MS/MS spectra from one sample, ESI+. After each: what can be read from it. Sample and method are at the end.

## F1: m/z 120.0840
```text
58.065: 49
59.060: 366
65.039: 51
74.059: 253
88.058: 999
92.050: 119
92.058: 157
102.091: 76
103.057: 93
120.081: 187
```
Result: Tentative composition C5H14NS+. The call may need more than this one scan. Eluted at 10.8 min.

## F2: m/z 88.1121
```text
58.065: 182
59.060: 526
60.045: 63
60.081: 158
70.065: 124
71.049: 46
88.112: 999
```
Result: Ion C5H14N+, likely [M+H]+ of C5H13N; structure open. Eluted at 10.8 min.

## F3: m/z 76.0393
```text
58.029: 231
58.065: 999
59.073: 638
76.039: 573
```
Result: Ion formula C2H6NO2+; adduct and structure open. Some main peaks are unassigned, so the spectrum may be mixed. Eluted at 10.8 min.

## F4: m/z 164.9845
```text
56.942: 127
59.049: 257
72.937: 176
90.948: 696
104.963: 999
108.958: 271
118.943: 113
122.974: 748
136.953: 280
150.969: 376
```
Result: Reads as iron adduct ion (FeC3H9O4+). Eluted at 10.8 min.

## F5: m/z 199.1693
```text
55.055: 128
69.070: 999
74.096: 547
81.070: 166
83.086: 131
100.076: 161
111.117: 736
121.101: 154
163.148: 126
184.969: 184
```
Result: Ion C12H23O2+, likely [M+H]+ of C12H22O2; structure open. Eluted at 10.9 min.
Peak formulas, by exact mass: m/z 163.148 C12H19+ | m/z 121.101 C9H13+ | m/z 111.117 C8H15+ | m/z 83.086 C6H11+ | m/z 81.070 C6H9+ | m/z 69.070 C5H9+ | m/z 55.055 C4H7+

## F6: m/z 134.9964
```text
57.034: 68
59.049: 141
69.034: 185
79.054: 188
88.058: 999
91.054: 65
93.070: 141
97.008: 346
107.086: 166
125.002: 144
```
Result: Formula: undetermined. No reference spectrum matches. Eluted at 10.9 min.

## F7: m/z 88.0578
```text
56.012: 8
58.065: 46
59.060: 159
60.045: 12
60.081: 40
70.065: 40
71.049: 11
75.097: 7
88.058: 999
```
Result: Formula: undetermined. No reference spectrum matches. Eluted at 10.9 min.

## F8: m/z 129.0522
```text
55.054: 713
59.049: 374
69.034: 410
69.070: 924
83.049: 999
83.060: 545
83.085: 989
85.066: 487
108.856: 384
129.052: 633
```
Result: Tentative composition C4H10NaO3+. Eluted at 10.9 min.

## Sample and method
Instrument: Q Exactive HF
Sample: method: reverse phase, positive mode, data dependent acquisition, Q Exactive HF; run type: pooled QC
Data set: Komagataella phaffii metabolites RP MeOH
